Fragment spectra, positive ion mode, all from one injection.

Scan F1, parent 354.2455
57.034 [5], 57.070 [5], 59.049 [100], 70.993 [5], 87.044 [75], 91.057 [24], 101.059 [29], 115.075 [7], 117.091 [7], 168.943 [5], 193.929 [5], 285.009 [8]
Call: Ion formula probably C16H36NO7+. Retention time: 1.8 min.
Fragment ions: 57.034 = C3H5O+; 57.070 = C4H9+; 59.049 = C3H7O+; 87.044 = C4H7O2+; 101.059 = C5H9O2+; 115.075 = C6H11O2+; 117.091 = C6H13O2+

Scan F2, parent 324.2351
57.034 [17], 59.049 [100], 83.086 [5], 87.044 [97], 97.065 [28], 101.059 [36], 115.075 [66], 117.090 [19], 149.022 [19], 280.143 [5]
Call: Ion C15H34NO6+, likely [M+NH4]+ of C15H30O6; structure open. Retention time: 2.4 min.
Fragment ions: 57.034 = C3H5O+; 59.049 = C3H7O+; 83.086 = C6H11+; 87.044 = C4H7O2+; 97.065 = C6H9O+; 101.059 = C5H9O2+; 115.075 = C6H11O2+; 117.090 = C6H13O2+

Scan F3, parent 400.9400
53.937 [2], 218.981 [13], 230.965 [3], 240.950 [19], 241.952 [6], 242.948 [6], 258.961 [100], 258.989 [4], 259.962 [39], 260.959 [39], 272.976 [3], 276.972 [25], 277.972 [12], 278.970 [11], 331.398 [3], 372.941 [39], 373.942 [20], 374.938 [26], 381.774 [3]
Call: Likely inorganic or metal-containing ion. Retention time: 2.4 min.

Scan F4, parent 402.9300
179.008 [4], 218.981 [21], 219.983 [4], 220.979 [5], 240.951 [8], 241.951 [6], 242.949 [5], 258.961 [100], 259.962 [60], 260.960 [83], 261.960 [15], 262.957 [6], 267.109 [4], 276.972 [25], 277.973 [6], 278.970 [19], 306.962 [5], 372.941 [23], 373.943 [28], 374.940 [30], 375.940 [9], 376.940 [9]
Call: Likely inorganic or metal-containing ion. Retention time: 2.4 min.

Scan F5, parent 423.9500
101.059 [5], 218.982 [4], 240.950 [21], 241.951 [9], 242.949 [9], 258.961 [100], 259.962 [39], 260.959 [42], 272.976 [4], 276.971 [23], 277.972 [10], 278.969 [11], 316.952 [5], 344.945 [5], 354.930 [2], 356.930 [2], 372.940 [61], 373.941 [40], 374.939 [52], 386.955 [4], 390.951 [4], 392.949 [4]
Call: Likely inorganic or metal-containing ion. Retention time: 2.4 min.

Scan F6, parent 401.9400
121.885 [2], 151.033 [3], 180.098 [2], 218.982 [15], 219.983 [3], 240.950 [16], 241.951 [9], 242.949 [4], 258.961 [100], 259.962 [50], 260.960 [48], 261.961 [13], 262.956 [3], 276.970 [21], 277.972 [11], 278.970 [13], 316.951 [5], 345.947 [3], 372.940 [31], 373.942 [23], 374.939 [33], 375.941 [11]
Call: Likely inorganic or metal-containing ion. Retention time: 2.4 min.

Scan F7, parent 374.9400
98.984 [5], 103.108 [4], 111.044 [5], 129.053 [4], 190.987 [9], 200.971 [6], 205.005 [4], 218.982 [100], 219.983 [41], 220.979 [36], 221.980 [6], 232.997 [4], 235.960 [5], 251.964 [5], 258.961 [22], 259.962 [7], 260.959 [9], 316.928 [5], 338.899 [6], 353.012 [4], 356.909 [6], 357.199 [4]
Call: Likely inorganic or metal-containing ion. Retention time: 2.4 min.

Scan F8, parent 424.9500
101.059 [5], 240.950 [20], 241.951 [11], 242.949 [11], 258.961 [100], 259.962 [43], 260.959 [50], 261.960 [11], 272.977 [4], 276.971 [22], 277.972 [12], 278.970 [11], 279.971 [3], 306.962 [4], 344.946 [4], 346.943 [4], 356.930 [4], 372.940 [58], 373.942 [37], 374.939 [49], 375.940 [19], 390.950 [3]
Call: Likely inorganic or metal-containing ion. Retention time: 2.4 min.

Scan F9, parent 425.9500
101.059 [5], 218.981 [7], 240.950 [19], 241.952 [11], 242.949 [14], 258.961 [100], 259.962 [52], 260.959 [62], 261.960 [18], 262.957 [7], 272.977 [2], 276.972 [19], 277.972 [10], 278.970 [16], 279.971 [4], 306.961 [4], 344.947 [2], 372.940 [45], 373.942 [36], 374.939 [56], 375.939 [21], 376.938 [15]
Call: Likely inorganic or metal-containing ion. Retention time: 2.4 min.

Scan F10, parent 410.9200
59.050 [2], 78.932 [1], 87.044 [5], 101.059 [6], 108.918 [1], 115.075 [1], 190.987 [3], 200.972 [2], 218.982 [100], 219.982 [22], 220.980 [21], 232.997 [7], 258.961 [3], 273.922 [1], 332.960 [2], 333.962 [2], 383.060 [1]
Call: Likely inorganic or metal-containing ion. Retention time: 2.5 min.

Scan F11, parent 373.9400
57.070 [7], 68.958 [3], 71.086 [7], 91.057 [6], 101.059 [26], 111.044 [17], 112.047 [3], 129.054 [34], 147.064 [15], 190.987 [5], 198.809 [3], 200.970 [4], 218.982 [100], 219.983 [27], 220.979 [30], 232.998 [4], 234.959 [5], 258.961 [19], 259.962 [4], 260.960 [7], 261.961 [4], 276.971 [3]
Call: Fragments with one fitting formula: 129.054 C6H9O3+, 111.044 C6H7O2+, 101.059 C5H9O2+, 71.086 C5H11+, 57.070 C4H9+. Retention time: 2.5 min.

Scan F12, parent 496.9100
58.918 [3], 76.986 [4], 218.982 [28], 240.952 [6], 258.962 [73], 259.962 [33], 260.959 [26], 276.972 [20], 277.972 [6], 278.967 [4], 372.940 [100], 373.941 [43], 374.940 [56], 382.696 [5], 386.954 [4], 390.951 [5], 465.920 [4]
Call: Likely inorganic or metal-containing ion. Retention time: 2.5 min.

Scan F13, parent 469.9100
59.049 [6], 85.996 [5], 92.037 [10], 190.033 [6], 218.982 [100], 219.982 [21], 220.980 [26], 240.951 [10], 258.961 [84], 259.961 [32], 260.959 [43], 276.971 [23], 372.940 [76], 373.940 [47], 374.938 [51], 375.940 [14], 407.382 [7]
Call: Likely inorganic or metal-containing ion. Retention time: 2.5 min.

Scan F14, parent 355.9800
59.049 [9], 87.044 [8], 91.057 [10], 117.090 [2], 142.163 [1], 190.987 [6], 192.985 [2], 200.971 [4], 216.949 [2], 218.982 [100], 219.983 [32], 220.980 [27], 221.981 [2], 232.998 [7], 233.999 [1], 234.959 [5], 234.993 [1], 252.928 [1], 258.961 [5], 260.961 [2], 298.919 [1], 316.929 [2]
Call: Likely inorganic or metal-containing ion. Retention time: 2.5 min.

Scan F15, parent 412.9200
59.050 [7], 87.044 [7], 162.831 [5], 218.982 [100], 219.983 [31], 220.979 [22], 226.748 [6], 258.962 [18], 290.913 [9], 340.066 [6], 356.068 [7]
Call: Likely inorganic or metal-containing ion. Retention time: 2.5 min.

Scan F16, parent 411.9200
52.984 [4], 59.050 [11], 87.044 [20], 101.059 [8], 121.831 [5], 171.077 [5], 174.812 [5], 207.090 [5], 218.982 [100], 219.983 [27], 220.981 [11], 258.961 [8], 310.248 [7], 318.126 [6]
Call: Fragments with one fitting formula: 101.059 C5H9O2+, 87.044 C4H7O2+, 59.050 C3H7O+. Retention time: 2.5 min.

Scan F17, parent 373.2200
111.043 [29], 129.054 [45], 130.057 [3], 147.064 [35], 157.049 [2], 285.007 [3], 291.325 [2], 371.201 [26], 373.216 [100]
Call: Candidate ion formulas, none certain: C19H33O7+, score 0.43. Fragments with one fitting formula: 111.043 C6H7O2+. Retention time: 2.6 min.

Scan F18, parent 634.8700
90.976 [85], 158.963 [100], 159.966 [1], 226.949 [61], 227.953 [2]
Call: Likely inorganic or metal-containing ion. Retention time: 2.6 min.

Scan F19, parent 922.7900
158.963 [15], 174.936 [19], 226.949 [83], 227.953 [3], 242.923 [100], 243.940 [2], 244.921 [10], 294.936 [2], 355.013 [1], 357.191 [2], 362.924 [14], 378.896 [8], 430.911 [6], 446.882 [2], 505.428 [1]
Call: Likely salt cluster ion: C13H9O22F6Na11K+. Retention time: 2.6 min.

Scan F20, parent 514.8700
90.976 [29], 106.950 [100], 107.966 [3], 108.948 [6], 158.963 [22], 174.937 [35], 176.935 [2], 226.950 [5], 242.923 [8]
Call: Likely inorganic or metal-containing ion. Retention time: 2.6 min.

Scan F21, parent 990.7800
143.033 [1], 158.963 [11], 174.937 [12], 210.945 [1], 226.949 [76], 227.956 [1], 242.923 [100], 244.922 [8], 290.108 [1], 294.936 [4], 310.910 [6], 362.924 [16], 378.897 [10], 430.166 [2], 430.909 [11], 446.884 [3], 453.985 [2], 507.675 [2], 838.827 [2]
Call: Likely salt cluster ion: C14H14O28Na14K+. Retention time: 2.7 min.

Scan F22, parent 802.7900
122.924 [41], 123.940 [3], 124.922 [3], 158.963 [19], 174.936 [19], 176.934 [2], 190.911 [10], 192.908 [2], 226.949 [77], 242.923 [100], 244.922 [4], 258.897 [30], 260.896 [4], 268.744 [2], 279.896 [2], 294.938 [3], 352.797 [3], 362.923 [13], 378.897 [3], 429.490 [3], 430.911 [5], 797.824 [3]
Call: Likely salt cluster ion: C11H7O18F6Na8K2+. Retention time: 2.7 min.

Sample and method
Species: Theonella swinhoei
Acquired on: Q Exactive
Strain: yellow chemotype
Material: whole sponge
Dataset: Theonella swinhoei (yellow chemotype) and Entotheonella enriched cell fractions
